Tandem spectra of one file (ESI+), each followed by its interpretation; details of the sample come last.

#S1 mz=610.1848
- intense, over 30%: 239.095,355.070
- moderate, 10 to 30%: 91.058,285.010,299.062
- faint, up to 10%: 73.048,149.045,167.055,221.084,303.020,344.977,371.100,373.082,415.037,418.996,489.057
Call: Reads as siloxane background ion. Confidence 0.95. RT = 3.8 min

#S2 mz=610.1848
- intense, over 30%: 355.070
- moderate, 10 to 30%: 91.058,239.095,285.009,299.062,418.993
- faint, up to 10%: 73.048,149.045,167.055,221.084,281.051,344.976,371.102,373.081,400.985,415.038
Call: Reads as siloxane background ion. Confidence 0.95. RT = 3.8 min

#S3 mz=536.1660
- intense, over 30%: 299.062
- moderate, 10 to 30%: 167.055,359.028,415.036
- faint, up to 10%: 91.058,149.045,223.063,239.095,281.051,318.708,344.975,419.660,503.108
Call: Reads as siloxane background ion. Confidence 0.95. RT = 3.8 min

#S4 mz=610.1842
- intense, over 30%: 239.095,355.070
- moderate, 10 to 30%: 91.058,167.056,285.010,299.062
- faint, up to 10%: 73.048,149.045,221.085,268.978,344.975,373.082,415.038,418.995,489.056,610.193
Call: Reads as siloxane background ion. Confidence 0.95. RT = 3.9 min

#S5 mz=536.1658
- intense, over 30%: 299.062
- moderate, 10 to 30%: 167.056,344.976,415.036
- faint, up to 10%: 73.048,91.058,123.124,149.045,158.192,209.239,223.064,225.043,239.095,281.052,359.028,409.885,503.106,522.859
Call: Reads as siloxane background ion. Confidence 0.95. RT = 3.9 min

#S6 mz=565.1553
- intense, over 30%: 379.081,391.083,409.091,427.103 [C22H19O9+],481.117,511.123 [C26H23O11+],529.133 [C26H25O12+]
- moderate, 10 to 30%: 307.062 [C18H11O5+],325.070 [C18H13O6+],334.285,334.326,337.070 [C19H13O6+],349.071,397.091 [C21H17O8+],433.091 [C24H17O8+],439.105 [C23H19O9+],451.101 [C24H19O9+],457.107,469.113 [C24H21O10+],493.114 [C26H21O10+],499.122 [C25H23O11+],547.143 [C26H27O13+]
Call: The ion is C26H29O14+. Class: Flavonoids. Confidence 1.00. RT = 3.9 min

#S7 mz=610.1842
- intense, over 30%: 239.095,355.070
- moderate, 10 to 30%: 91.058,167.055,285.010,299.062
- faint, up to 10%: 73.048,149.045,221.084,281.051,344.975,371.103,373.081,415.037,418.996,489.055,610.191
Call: Reads as siloxane background ion. Confidence 0.95. RT = 3.9 min

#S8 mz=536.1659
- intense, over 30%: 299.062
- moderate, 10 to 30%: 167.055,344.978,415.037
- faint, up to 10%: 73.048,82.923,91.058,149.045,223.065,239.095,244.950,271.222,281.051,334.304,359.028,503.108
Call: Reads as siloxane background ion. Confidence 0.95. RT = 3.9 min

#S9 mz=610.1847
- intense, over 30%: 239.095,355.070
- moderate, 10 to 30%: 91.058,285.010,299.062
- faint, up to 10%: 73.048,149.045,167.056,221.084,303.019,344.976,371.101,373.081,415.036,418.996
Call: Reads as siloxane background ion. Confidence 0.95. RT = 3.9 min

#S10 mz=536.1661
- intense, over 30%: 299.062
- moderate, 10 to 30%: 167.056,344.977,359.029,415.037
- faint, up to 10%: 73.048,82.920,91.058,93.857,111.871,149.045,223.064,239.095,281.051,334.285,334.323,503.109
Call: Reads as siloxane background ion. Confidence 0.95. RT = 3.9 min

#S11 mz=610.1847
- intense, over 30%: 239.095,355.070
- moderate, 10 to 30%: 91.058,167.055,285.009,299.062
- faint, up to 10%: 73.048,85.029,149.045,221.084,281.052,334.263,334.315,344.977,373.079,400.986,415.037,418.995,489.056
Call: Reads as siloxane background ion. Confidence 0.95. RT = 3.9 min

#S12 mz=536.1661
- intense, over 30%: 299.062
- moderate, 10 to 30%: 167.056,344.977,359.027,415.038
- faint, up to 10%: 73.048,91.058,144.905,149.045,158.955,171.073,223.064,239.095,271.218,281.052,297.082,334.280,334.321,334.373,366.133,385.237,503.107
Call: Reads as siloxane background ion. Confidence 0.95. RT = 3.9 min

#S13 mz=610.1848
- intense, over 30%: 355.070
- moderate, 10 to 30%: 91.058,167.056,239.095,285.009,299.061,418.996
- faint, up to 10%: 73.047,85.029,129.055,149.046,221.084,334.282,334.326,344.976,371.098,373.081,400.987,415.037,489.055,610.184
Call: Reads as siloxane background ion. Confidence 0.95. RT = 3.9 min

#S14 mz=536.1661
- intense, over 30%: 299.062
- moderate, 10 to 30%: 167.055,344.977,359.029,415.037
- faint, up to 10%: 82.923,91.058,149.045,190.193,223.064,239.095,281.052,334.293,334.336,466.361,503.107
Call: Reads as siloxane background ion. Confidence 0.95. RT = 3.9 min

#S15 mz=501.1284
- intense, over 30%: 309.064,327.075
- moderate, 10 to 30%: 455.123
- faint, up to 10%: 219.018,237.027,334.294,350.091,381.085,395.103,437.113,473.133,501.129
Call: Neutral losses: CH2O2 to 455.123. Tentative formulas, best first: C19H25N4O10S+ 0.34. RT = 3.9 min

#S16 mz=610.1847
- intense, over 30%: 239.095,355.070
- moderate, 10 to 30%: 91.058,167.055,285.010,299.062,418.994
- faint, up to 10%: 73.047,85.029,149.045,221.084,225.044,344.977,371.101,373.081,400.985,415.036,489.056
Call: Reads as siloxane background ion. Confidence 0.95. RT = 3.9 min

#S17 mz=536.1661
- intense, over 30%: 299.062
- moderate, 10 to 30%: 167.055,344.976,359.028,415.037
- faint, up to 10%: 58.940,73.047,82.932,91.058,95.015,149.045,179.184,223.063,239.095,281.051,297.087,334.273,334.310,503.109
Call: Reads as siloxane background ion. Confidence 0.95. RT = 3.9 min

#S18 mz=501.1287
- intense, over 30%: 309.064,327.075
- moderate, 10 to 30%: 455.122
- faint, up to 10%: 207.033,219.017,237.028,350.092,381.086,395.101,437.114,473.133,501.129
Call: Neutral losses: CH2O2 to 455.122. Tentative formulas, best first: C27H21N2O8+ 0.48; C19H25N4O10S+ 0.38. RT = 3.9 min

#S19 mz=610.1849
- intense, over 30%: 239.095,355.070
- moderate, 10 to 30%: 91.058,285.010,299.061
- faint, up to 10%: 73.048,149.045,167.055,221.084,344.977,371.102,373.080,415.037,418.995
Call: Reads as siloxane background ion. Confidence 0.95. RT = 3.9 min

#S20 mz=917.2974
- intense, over 30%: 309.065,327.075,455.123 [C13H27O17+],501.128
- moderate, 10 to 30%: 395.101,473.134
- faint, up to 10%: 147.835,381.086 [C10H21O15+],390.682,405.947
Call: Best ion formula, uncertain: C40H53O24+. Another ion of the same compound would help confirm this. Confidence 0.67. RT = 4.0 min

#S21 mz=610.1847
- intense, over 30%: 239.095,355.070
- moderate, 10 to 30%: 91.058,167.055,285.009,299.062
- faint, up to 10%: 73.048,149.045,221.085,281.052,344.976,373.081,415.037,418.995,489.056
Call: Reads as siloxane background ion. Confidence 0.95. RT = 4.0 min

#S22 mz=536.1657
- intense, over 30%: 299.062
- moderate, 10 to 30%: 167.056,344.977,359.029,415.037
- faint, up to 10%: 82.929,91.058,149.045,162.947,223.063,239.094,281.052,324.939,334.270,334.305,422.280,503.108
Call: Reads as siloxane background ion. Confidence 0.95. RT = 4.0 min

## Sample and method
Source: Althaea officinalis
Instrument: Orbitrap Fusion
Study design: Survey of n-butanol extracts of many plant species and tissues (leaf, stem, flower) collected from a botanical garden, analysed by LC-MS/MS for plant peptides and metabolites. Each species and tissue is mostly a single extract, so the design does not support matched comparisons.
Material: stem
Setting: botanical garden, adult live plants
Project: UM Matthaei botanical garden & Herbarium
Keywords: Plant peptides
